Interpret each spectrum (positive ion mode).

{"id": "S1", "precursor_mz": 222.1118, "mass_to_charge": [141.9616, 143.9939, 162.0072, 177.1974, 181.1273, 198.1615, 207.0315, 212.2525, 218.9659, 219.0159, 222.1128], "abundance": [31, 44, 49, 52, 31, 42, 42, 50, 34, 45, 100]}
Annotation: Tentative composition C12H16NO3+. Much of the strong signal is not assigned to this ion. RT = 270 s

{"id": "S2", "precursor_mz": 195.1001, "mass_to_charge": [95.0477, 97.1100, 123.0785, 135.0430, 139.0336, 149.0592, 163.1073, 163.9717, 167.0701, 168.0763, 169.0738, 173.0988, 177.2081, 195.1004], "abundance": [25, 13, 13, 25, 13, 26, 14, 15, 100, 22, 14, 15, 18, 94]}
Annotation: Ion C11H15O3+, likely [M+H]+ of C11H14O3; structure open. RT = 320 s

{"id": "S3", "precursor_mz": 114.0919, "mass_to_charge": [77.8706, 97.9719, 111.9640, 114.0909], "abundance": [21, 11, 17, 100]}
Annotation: Composition C6H12NO+; not identified further. This scan alone may not settle the call. RT = 311 s

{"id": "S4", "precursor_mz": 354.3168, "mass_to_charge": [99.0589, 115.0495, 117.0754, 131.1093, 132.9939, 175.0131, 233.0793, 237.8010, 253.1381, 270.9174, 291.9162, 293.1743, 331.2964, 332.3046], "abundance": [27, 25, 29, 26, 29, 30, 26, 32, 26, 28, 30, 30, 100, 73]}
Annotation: Not annotated. RT = 406 s

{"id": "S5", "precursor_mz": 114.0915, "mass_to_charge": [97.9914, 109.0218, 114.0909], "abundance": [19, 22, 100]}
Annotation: Composition C6H12NO+; not identified further. This scan alone may not settle the call. RT = 380 s

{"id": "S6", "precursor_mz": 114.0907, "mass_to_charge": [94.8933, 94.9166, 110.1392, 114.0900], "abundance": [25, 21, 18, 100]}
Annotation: Tentative composition C6H12NO+. RT = 348 s

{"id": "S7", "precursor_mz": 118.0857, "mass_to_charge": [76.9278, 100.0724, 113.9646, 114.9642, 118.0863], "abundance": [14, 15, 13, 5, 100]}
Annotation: Composition C5H12NO2+; not identified further. RT = 372 s

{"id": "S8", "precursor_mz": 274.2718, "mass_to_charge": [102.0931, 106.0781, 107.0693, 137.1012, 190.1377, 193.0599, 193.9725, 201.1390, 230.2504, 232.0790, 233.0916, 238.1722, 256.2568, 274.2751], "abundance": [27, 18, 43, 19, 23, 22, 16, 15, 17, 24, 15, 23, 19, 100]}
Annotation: Tentative composition C16H36NO2+. This scan alone may not settle the call. Much of the strong signal is not assigned to this ion. RT = 289 s

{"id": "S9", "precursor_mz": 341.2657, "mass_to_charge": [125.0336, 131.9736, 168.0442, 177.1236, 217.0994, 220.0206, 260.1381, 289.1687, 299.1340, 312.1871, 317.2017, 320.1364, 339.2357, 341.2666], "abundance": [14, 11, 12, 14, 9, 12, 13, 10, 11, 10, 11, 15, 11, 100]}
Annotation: Composition C18H38NaO4+; not identified further. Another ion of the same compound would help confirm this. RT = 410 s

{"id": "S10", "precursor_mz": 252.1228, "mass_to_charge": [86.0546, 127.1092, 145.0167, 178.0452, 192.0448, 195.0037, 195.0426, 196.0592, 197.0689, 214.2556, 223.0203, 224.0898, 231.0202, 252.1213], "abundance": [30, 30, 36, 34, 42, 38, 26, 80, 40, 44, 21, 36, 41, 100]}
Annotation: Tentative composition C13H18NO4+. This scan alone may not settle the call. Much of the strong signal is not assigned to this ion. RT = 296 s

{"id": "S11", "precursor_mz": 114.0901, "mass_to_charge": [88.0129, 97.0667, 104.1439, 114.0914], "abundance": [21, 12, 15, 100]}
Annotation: Tentative composition C6H12NO+. This scan alone may not settle the call. RT = 342 s

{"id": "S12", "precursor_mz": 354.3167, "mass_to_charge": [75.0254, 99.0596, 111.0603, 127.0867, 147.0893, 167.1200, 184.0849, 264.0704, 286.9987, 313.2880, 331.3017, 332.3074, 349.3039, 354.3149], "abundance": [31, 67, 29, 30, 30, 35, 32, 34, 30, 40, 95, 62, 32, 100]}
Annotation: Unassigned. RT = 426 s

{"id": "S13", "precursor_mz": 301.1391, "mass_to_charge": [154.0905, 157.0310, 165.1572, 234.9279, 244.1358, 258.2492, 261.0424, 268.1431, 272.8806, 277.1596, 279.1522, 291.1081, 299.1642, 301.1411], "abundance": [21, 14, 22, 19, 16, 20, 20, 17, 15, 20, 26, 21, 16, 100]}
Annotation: Tentative composition C16H22NaO4+. Another ion of the same compound would help confirm this. Much of the strong signal is not assigned to this ion. RT = 385 s

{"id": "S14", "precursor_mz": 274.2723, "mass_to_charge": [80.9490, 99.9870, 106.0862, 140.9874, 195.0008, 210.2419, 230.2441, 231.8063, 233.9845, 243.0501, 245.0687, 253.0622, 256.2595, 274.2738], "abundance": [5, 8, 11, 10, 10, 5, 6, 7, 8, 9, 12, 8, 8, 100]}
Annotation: Tentative composition C16H36NO2+. This scan alone may not settle the call. RT = 286 s

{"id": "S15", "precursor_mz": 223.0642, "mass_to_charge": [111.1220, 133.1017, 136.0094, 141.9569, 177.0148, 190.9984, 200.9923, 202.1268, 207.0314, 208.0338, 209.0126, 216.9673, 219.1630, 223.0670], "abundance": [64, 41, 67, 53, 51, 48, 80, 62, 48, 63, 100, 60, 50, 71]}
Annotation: No annotation. RT = 278 s

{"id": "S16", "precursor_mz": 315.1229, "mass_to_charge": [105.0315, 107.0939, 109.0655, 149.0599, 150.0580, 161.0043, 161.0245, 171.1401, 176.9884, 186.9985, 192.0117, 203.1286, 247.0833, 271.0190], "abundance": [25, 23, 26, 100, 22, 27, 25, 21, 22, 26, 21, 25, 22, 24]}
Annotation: Tentative composition C18H19O5+. This scan alone may not settle the call. Much of the strong signal is not assigned to this ion. RT = 213 s

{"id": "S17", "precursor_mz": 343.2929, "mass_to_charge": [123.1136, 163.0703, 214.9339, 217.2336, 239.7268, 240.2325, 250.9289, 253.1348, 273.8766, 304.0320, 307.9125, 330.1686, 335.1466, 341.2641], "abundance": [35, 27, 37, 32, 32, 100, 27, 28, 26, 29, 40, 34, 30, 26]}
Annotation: Composition C19H39N2O3+; not identified further. This scan alone may not settle the call. Much of the strong signal is not assigned to this ion. RT = 285 s

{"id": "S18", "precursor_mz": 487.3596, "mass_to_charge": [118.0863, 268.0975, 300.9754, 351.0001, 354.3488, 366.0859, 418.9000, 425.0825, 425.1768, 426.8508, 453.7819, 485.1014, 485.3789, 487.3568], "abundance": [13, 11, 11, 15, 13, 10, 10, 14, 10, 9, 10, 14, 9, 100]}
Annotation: Tentative composition C25H52NaO7+. Another ion of the same compound would help confirm this. RT = 430 s

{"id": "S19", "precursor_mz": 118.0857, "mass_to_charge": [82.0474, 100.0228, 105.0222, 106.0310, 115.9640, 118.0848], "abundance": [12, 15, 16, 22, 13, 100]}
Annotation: Tentative composition C5H12NO2+. RT = 370 s

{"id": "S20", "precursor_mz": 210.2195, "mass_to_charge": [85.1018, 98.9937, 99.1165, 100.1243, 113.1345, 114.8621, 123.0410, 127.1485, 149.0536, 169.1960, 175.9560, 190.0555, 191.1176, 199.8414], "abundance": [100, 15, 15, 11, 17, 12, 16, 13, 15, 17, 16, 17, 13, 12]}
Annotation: Tentative composition C14H28N+. This scan alone may not settle the call. RT = 398 s

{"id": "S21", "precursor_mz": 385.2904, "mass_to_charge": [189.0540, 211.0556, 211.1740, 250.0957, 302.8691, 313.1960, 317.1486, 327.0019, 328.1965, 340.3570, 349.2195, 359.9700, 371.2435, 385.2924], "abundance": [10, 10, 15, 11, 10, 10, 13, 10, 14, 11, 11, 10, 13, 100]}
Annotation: Composition C20H42NaO5+; not identified further. Another ion of the same compound would help confirm this. RT = 409 s

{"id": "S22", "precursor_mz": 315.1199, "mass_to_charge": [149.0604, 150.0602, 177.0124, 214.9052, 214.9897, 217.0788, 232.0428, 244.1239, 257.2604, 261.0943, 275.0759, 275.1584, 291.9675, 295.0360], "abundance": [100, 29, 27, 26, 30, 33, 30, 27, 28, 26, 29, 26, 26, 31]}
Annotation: Tentative composition C18H19O5+. This scan alone may not settle the call. Much of the strong signal is not assigned to this ion. RT = 207 s

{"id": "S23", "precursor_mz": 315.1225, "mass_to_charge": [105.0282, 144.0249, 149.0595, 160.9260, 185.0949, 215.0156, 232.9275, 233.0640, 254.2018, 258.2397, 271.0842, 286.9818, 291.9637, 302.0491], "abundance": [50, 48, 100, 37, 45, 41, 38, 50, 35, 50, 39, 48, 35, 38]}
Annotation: Tentative composition C18H19O5+. This scan alone may not settle the call. Much of the strong signal is not assigned to this ion. RT = 210 s

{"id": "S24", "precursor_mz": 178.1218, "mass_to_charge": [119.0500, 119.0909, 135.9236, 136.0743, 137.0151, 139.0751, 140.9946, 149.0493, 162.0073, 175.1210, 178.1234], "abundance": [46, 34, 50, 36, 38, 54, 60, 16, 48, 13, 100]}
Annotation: Tentative composition C11H16NO+. Much of the strong signal is not assigned to this ion. RT = 317 s

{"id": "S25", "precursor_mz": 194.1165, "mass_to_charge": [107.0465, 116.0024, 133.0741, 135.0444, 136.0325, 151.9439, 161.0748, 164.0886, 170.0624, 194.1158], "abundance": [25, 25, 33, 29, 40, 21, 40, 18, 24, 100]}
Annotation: Tentative composition C11H16NO2+. Much of the strong signal is not assigned to this ion. RT = 277 s

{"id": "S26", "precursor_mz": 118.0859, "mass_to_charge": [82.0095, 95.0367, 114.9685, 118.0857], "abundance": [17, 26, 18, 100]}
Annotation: Tentative composition C5H12NO2+. RT = 313 s

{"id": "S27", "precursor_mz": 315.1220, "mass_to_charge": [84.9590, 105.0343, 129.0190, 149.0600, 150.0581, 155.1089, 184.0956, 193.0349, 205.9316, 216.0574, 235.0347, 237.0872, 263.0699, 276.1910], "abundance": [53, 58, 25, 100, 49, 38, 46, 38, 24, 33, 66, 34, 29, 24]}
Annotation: Tentatively Diethylene glycol dibenzoate, O=C(OCCOCCOC(=O)c1ccccc1)c1ccccc1 (C18H18O5, [M+H]+). Much of the strong signal is not assigned to this ion. RT = 211 s

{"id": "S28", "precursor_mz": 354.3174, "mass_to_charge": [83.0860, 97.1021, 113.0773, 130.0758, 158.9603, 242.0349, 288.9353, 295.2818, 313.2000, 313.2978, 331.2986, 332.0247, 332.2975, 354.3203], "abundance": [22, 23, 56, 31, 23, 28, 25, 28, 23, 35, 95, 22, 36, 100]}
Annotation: No annotation. RT = 404 s

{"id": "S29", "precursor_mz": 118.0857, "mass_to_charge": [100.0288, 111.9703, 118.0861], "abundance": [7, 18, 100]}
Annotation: Tentative composition C5H12NO2+. This scan alone may not settle the call. RT = 362 s

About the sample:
Acquired on: maXis
Sample: run type: blank; method: C18 reverse phase, ESI positive, maXis Impact HD
Project: Forensic study, swabs of hands and objects, 80 volunteers.
